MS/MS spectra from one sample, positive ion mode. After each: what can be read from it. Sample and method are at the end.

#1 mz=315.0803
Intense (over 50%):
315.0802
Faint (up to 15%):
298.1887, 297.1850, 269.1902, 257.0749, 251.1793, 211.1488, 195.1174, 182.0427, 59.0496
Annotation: Ion formula C10H16N2NaO8+; adduct and structure open. This scan alone may not settle the call. Observed at 5.0 min.

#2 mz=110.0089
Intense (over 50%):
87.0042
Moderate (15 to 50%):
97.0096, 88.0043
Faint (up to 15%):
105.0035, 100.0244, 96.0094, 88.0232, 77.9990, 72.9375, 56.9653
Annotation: Likely magnesium adduct ion: MgC3H4NO2+. (p = 0.94). Observed at 5.0 min.

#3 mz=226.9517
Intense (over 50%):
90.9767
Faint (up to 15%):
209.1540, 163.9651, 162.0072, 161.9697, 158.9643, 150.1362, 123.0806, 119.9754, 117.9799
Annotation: Likely salt cluster ion: C3HO4F3Na3+. This scan alone may not settle the call. (p = 0.91). Observed at 4.9 min.

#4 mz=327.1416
Intense (over 50%):
137.0576 [C6H10NaO2+], 121.0626 [C6H10NaO+]
Moderate (15 to 50%):
327.1414 [C14H24NaO7+ (precursor)], 197.0790 [C8H14NaO4+], 164.0809, 123.0419 [C5H8NaO2+]
Faint (up to 15%):
311.1696, 198.0822, 123.0806 [C8H11O+], 89.0599 [C4H9O2+]
Annotation: Ion formula probably C14H24NaO7+. (p = 0.57). Observed at 4.9 min.

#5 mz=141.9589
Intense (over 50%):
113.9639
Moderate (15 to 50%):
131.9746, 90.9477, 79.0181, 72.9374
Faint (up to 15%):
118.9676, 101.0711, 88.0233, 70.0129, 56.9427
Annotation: Reads as inorganic or metal-containing ion. (p = 0.80). Observed at 4.9 min.

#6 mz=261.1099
Intense (over 50%):
261.1099 [C13H18NaO4+ (precursor)]
Faint (up to 15%):
199.0970 [C10H15O4+ (C3H3Na lost)], 167.0705 [C9H11O3+ (C4H7NaO lost)], 153.0913 [C9H13O2+], 139.1122 [C9H15O+], 109.0651 [C7H9O+], 91.8908, 90.9768, 80.9481, 58.0656
Annotation: Ion formula probably C13H18NaO4+. Another ion of the same compound would help confirm this. (p = 0.79). Observed at 4.9 min.

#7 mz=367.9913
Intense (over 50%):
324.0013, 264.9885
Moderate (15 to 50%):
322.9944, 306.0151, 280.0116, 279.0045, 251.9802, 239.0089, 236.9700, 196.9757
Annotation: Reads as metal adduct ion. This scan alone may not settle the call. (p = 0.77). Observed at 4.9 min.

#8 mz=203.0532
Intense (over 50%):
203.0531 [C12H11OS+ (precursor)]
Moderate (15 to 50%):
186.0502 [C12H10S+•], 125.0059 [C6H5OS+ from *[S+]([O-])c1ccccc1]
Faint (up to 15%):
187.0538, 169.0860, 109.0649, 109.0109 [C6H5S+ (C6H6O lost)], 97.0108 [C5H5S+], 90.9766, 60.0813
Annotation: Likely Diphenylsulfoxide, [O-][S+](c1ccccc1)c1ccccc1 (C12H10OS, [M+H]+). Likely class: Benzene and substituted derivatives. (p = 0.79). Observed at 4.8 min.
Chance of each structure for C12H10OS [M+H]+: 79% Diphenylsulfoxide, [O-][S+](c1ccccc1)c1ccccc1; 21% none of these

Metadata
Organism or sample type: Rattus norvegicus
Instrument: Q Exactive
Time: baseline
Sex: female
Study: Nicotine Feeding Response Metabolomics
Tags: nicotine, untargetted metabolomics
